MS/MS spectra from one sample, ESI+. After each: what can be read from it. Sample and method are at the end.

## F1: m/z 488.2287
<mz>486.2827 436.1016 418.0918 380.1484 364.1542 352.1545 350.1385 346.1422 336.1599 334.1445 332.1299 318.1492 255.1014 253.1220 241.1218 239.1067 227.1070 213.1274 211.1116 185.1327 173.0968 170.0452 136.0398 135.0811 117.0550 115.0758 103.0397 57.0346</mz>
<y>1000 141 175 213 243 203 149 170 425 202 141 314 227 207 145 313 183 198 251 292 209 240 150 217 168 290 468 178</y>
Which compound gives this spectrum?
Small ions: 135.0811 C9H11O+, 117.0550 C5H9O3+, 115.0758 C6H11O2+, 103.0397 C4H7O3+. Retention time: 6.5 min.

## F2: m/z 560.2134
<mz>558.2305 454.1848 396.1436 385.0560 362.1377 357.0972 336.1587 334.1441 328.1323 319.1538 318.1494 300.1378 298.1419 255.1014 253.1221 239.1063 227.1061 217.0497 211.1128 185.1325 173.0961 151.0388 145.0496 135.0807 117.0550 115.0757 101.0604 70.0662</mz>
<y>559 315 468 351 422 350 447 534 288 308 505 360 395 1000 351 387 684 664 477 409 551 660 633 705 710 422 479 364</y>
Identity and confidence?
Small ions: 135.0807 C9H11O+, 117.0550 C5H9O3+, 115.0757 C6H11O2+, 101.0604 C5H9O2+. Retention time: 6.5 min.

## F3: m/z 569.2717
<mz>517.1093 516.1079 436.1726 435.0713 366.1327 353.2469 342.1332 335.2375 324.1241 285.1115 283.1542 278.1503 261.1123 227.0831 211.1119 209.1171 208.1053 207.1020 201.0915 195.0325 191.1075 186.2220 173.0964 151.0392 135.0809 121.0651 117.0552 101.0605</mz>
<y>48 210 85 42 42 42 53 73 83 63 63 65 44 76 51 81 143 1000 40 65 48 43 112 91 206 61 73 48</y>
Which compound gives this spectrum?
Small ions: 135.0809 C9H11O+, 121.0651 C8H9O+, 117.0552 C5H9O3+. Retention time: 6.6 min.

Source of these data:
Organism: Fusarium fujikuroi
MS platform: Q Exactive
Material: culture extract
Medium: low-nitrogen ICI medium (6 mM NH4NO3)
Treatment: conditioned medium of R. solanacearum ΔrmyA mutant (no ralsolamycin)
Data set: Fusarium
Keywords: Co-Culture 10% ICI 100% ICI
